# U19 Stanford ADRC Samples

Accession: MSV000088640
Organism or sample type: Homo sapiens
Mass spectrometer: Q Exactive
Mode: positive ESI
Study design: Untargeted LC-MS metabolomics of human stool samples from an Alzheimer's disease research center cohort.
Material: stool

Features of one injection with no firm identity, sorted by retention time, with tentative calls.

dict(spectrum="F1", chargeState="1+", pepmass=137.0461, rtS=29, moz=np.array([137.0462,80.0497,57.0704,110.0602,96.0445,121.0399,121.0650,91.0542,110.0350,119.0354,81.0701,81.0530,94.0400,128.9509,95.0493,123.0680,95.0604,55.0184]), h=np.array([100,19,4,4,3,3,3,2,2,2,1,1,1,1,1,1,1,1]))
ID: Ion C5H5N4O+, likely [M+H]+ of C5H4N4O; structure open.

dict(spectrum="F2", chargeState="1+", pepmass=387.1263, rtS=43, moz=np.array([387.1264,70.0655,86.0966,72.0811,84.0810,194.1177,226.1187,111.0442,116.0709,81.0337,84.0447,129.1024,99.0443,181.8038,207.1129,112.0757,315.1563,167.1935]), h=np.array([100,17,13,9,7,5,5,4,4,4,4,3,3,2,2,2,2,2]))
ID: By mass alone: 129.1024 C6H13N2O+, 116.0709 C5H10NO2+, 112.0757 C6H10NO+, 111.0442 C6H7O2+, 99.0443 C5H7O2+, 86.0966 C5H12N+, 84.0810 C5H10N+, 84.0447 C4H6NO+, 81.0337 C5H5O+, 72.0811 C4H10N+, 70.0655 C4H8N+. Ranked ion formulas (unconfirmed): C13H19N6O8+, score 0.20. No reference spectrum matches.

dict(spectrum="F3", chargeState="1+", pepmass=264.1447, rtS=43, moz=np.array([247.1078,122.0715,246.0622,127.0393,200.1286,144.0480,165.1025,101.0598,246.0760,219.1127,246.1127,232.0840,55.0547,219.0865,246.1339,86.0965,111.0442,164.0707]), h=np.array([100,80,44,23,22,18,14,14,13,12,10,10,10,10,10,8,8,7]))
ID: The ion is C11H22NO6+. A better scan would help confirm this.

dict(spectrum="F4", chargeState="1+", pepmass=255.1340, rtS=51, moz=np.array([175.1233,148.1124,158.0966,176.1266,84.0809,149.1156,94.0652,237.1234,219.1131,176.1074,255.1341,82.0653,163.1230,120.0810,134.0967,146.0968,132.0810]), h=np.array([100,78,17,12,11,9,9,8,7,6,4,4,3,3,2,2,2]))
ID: [M+H]+ of C12H18N2O4; best candidate, uncertain: pyrraline, NC(CCCCn1c(C=O)ccc1CO)C(=O)O. Class: Carboxylic acids and derivatives. (p = 0.70).
Structure candidates for C12H18N2O4 [M+H]+, most likely first: pyrraline, NC(CCCCn1c(C=O)ccc1CO)C(=O)O, p=70%; NC(CCCCc1cc(CO)[nH]c1C=O)C(=O)O, p=4%; not listed, p=26%
Peak formulas, by exact mass: m/z 255.1341 C12H19N2O4+ precursor; m/z 237.1234 C12H17N2O3+ (loss of H2O); m/z 219.1131 C12H15N2O2+ (loss of 2 H2O); m/z 176.1074 C11H14NO+ (loss of CH5NO3); m/z 175.1233 C11H15N2+ (loss of CH4O4); m/z 158.0966 C11H12N+ (loss of CH7NO4); m/z 148.1124 C10H14N+; m/z 94.0652 C6H8N+; m/z 84.0809 C5H10N+

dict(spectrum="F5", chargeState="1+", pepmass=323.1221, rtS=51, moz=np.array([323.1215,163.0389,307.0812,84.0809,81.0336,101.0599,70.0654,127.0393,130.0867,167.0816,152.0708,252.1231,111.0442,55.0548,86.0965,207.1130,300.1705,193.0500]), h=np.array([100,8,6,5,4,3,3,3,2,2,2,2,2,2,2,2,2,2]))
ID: By mass alone: 167.0816 C8H11N2O2+, 152.0708 C8H10NO2+, 130.0867 C6H12NO2+, 127.0393 C6H7O3+, 111.0442 C6H7O2+, 101.0599 C5H9O2+, 86.0965 C5H12N+, 84.0809 C5H10N+, 81.0336 C5H5O+, 70.0654 C4H8N+, 55.0548 C4H7+. Formula: undetermined. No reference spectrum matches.

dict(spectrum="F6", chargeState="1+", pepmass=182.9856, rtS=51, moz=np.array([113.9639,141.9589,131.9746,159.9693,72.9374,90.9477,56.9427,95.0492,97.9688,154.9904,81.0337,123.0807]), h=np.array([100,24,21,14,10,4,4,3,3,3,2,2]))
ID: Likely inorganic or metal-containing ion. (p = 0.80)

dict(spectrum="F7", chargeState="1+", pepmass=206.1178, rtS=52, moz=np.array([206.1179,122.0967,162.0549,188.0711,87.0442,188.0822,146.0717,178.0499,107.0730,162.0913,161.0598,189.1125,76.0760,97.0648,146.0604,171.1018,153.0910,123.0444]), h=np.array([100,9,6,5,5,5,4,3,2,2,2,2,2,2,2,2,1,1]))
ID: Ion C12H16NO2+, likely [M+H]+ of C12H15NO2; structure open. (p = 0.84).
Peak formulas, by exact mass: m/z 206.1179 C12H16NO2+ precursor; m/z 162.0913 C10H12NO+ (loss of C2H4O); m/z 162.0549 C9H8NO2+ (loss of C3H8); m/z 161.0598 C10H9O2+ (loss of C2H7N); m/z 153.0910 C9H13O2+ (loss of C3H3N); m/z 146.0604 C9H8NO+ (loss of C3H8O); m/z 123.0444 C7H7O2+ (loss of C5H9N); m/z 122.0967 C8H12N+ (loss of C4H4O2); m/z 107.0730 C7H9N+•; m/z 97.0648 C6H9O+; m/z 87.0442 C4H7O2+; m/z 76.0760 C3H10NO+

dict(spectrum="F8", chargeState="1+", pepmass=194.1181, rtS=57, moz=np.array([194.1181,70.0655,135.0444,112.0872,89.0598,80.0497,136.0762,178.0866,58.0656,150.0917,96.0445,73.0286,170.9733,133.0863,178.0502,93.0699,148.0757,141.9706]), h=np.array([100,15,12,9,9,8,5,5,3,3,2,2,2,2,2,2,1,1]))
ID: Tentative composition C11H16NO2+. (p = 0.56).
Structure candidates for C11H16NO2 [M]+, most likely first: 6-pyridin-1-ium-1-ylhexanoic acid, O=C(O)CCCCC[n+]1ccccc1, p=10%; not listed, p=90%
Peak formulas, by exact mass: m/z 194.1181 C11H16NO2+ precursor; m/z 178.0866 C10H12NO2+ (loss of CH4); m/z 150.0917 C9H12NO+ (loss of C2H4O); m/z 148.0757 C9H10NO+ (loss of C2H6O); m/z 136.0762 C8H10NO+ (loss of C3H6O); m/z 135.0444 C8H7O2+ (loss of C3H9N); m/z 96.0445 C5H6NO+ (loss of C6H10O); m/z 93.0699 C7H9+; m/z 80.0497 C5H6N+; m/z 73.0286 C3H5O2+; m/z 70.0655 C4H8N+; m/z 58.0656 C3H8N+

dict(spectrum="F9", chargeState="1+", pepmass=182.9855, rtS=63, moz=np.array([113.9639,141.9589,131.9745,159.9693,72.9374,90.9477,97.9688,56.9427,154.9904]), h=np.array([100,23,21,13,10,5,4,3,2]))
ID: Likely inorganic or metal-containing ion. (p = 0.80)

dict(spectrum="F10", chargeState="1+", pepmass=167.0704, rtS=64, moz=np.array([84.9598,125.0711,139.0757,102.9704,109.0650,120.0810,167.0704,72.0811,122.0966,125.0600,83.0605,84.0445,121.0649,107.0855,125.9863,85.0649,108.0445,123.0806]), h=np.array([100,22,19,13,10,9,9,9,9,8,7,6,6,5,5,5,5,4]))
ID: Ion C9H11O3+, likely [M+H]+ of C9H10O3; structure open. Some main peaks are unassigned, so the spectrum may be mixed.

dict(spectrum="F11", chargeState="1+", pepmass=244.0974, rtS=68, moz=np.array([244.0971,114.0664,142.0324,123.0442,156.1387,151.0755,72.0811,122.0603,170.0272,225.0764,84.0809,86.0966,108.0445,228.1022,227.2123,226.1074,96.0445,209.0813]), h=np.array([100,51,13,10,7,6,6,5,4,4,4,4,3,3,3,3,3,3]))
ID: Tentative composition C14H14NO3+. A better scan would help confirm this.

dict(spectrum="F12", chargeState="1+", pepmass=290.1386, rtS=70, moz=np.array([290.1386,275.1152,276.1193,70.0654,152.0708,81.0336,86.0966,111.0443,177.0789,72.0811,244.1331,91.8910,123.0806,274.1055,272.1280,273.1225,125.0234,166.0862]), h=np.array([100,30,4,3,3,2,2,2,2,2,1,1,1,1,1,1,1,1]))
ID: Ion C16H20NO4+, likely [M+H]+ of C16H19NO4; structure open. A better scan would help confirm this. (p = 0.76).
Peak formulas, by exact mass: m/z 290.1386 C16H20NO4+ precursor; m/z 275.1152 C15H17NO4+•; m/z 272.1280 C16H18NO3+ (loss of H2O); m/z 244.1331 C15H18NO2+ (loss of CH2O2); m/z 152.0708 C8H10NO2+; m/z 123.0806 C8H11O+; m/z 111.0443 C6H7O2+; m/z 86.0966 C5H12N+; m/z 81.0336 C5H5O+; m/z 72.0811 C4H10N+; m/z 70.0654 C4H8N+

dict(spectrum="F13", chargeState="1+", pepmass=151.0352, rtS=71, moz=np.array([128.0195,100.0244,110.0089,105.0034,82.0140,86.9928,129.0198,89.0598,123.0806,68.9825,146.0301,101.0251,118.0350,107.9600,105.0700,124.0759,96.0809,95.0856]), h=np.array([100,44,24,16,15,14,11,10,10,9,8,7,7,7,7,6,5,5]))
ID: Likely magnesium adduct ion: MgC5H7N2O2+. (p = 0.79)

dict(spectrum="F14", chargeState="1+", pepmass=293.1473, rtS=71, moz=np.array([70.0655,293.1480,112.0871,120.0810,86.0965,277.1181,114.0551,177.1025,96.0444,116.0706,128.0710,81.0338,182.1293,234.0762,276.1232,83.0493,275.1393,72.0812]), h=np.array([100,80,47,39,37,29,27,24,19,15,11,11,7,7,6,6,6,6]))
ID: Tentative composition C13H22N2NaO4+. Another ion of the same compound would help confirm this. (p = 0.85).
Peak formulas, by exact mass: m/z 293.1480 C13H22N2NaO4+ precursor; m/z 177.1025 C10H13N2O+; m/z 128.0710 C6H10NO2+; m/z 120.0810 C8H10N+; m/z 116.0706 C5H10NO2+; m/z 114.0551 C5H8NO2+; m/z 96.0444 C5H6NO+; m/z 86.0965 C5H12N+; m/z 83.0493 C5H7O+; m/z 81.0338 C5H5O+; m/z 72.0812 C4H10N+; m/z 70.0655 C4H8N+

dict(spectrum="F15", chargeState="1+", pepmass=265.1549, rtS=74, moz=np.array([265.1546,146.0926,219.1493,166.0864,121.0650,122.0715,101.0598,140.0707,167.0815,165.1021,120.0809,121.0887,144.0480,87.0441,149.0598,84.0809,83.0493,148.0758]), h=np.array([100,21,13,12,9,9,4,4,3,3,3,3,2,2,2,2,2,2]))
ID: Ion C14H21N2O3+, likely [M+H]+ of C14H20N2O3; structure open. A better scan would help confirm this. (p = 0.78).
Peak formulas, by exact mass: m/z 265.1546 C14H21N2O3+ precursor; m/z 219.1493 C13H19N2O+ (loss of CH2O2); m/z 167.0815 C8H11N2O2+ (loss of C6H10O); m/z 166.0864 C9H12NO2+ (loss of C5H9NO); m/z 165.1021 C9H13N2O+; m/z 149.0598 C9H9O2+; m/z 148.0758 C9H10NO+; m/z 140.0707 C7H10NO2+; m/z 121.0887 C8H11N+•; m/z 121.0650 C8H9O+; m/z 120.0809 C8H10N+; m/z 101.0598 C5H9O2+; m/z 87.0441 C4H7O2+; m/z 84.0809 C5H10N+; m/z 83.0493 C5H7O+

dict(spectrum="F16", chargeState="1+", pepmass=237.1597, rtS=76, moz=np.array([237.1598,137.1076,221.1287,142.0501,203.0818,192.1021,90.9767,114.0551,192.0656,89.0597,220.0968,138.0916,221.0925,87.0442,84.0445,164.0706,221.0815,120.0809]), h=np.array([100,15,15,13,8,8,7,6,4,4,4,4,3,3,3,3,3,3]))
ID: Tentative composition C13H21N2O2+. A better scan would help confirm this. (p = 0.81).
Peak formulas, by exact mass: m/z 237.1598 C13H21N2O2+ precursor; m/z 221.1287 C12H17N2O2+ (loss of CH4); m/z 192.1021 C11H14NO2+ (loss of C2H7N); m/z 164.0706 C9H10NO2+ (loss of C4H11N); m/z 138.0916 C8H12NO+ (loss of C5H9NO); m/z 137.1076 C8H13N2+; m/z 120.0809 C8H10N+; m/z 114.0551 C5H8NO2+; m/z 87.0442 C4H7O2+; m/z 84.0445 C4H6NO+

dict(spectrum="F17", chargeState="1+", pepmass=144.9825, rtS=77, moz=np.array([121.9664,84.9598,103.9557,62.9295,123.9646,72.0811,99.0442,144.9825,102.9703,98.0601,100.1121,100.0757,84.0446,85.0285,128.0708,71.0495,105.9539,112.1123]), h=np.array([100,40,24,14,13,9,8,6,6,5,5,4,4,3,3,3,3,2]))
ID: Likely inorganic or metal-containing ion. A better scan would help confirm this. (p = 0.78)

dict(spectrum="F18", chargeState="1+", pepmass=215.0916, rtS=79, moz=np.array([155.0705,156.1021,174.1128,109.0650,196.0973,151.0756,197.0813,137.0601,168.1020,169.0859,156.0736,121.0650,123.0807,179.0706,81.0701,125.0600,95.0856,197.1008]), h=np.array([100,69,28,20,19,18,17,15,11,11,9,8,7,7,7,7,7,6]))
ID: Ion C10H15O5+, likely [M+H]+ of C10H14O5; structure open. (p = 0.89).
Peak formulas, by exact mass: m/z 197.0813 C10H13O4+ (loss of H2O); m/z 179.0706 C10H11O3+ (loss of 2 H2O); m/z 169.0859 C9H13O3+ (loss of CH2O2); m/z 155.0705 C8H11O3+ (loss of C2H4O2); m/z 151.0756 C9H11O2+ (loss of CH2O2 + H2O); m/z 137.0601 C8H9O2+ (loss of C2H6O3); m/z 125.0600 C7H9O2+ (loss of C3H6O3); m/z 123.0807 C8H11O+ (loss of C2H4O4); m/z 121.0650 C8H9O+ (loss of C2H6O4); m/z 109.0650 C7H9O+; m/z 95.0856 C7H11+; m/z 81.0701 C6H9+

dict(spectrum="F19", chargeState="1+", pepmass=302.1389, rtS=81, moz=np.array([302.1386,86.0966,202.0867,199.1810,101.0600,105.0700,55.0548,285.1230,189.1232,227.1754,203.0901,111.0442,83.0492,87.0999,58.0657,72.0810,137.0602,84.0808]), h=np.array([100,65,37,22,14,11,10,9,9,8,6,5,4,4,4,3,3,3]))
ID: Tentative composition C17H20NO4+. A better scan would help confirm this. (p = 0.80).
Peak formulas, by exact mass: m/z 302.1386 C17H20NO4+ precursor; m/z 202.0867 C12H12NO2+; m/z 137.0602 C8H9O2+; m/z 111.0442 C6H7O2+; m/z 105.0700 C8H9+; m/z 101.0600 C5H9O2+; m/z 86.0966 C5H12N+; m/z 84.0808 C5H10N+; m/z 83.0492 C5H7O+; m/z 72.0810 C4H10N+; m/z 58.0657 C3H8N+; m/z 55.0548 C4H7+

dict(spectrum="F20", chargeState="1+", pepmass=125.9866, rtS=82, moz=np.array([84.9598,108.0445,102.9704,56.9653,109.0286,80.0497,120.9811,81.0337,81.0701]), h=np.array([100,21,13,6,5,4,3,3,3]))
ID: Likely calcium adduct ion: CaC3H4NO2+. (p = 0.65)

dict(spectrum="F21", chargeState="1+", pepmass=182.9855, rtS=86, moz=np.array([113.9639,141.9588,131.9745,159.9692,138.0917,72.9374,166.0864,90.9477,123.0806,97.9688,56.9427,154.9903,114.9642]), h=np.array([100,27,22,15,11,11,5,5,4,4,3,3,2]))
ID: Likely inorganic or metal-containing ion. (p = 0.80)

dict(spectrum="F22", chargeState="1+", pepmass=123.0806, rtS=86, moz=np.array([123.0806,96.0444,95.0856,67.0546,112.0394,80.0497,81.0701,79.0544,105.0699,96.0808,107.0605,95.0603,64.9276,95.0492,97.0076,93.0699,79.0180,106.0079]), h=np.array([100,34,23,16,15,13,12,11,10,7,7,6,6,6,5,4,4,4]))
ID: The ion is C8H11O+.

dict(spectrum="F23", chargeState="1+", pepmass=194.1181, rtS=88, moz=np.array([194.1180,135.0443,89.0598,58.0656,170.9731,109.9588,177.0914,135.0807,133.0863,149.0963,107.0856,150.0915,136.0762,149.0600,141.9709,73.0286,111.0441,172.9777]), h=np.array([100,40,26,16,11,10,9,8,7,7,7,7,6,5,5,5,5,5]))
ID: Ion C11H16NO2+, likely [M+H]+ of C11H15NO2; structure open. (p = 0.80).
Peak formulas, by exact mass: m/z 194.1180 C11H16NO2+ precursor; m/z 177.0914 C11H13O2+ (loss of NH3); m/z 150.0915 C9H12NO+ (loss of C2H4O); m/z 149.0963 C10H13O+ (loss of CH3NO); m/z 149.0600 C9H9O2+ (loss of C2H7N); m/z 136.0762 C8H10NO+ (loss of C3H6O); m/z 135.0807 C9H11O+ (loss of C2H5NO); m/z 135.0443 C8H7O2+ (loss of C3H9N); m/z 111.0441 C6H7O2+ (loss of C5H9N); m/z 107.0856 C8H11+ (loss of C3H5NO2); m/z 73.0286 C3H5O2+; m/z 58.0656 C3H8N+

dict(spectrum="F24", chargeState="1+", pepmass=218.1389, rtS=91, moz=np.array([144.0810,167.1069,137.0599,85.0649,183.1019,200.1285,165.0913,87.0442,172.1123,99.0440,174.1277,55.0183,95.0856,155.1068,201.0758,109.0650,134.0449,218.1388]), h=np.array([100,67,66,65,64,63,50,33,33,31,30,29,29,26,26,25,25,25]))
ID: The ion is C10H20NO4+. (p = 1.00).
Peak formulas, by exact mass: m/z 218.1388 C10H20NO4+ precursor; m/z 200.1285 C10H18NO3+ (loss of H2O); m/z 183.1019 C10H15O3+ (loss of H2O + NH3); m/z 165.0913 C10H13O2+ (loss of 2 H2O + NH3); m/z 155.1068 C9H15O2+ (loss of CH5NO2); m/z 137.0599 C8H9O2+ (loss of C2H11NO2); m/z 134.0449 C4H8NO4+ (loss of C6H12); m/z 109.0650 C7H9O+; m/z 99.0440 C5H7O2+; m/z 95.0856 C7H11+; m/z 87.0442 C4H7O2+; m/z 85.0649 C5H9O+; m/z 55.0183 C3H3O+

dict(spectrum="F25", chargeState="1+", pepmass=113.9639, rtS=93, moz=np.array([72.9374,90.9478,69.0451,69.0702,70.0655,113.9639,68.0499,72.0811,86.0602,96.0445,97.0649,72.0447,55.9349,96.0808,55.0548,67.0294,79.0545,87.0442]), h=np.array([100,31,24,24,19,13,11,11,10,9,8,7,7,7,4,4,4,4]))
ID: Likely iron adduct ion: FeC2H4NO+. (p = 0.97)
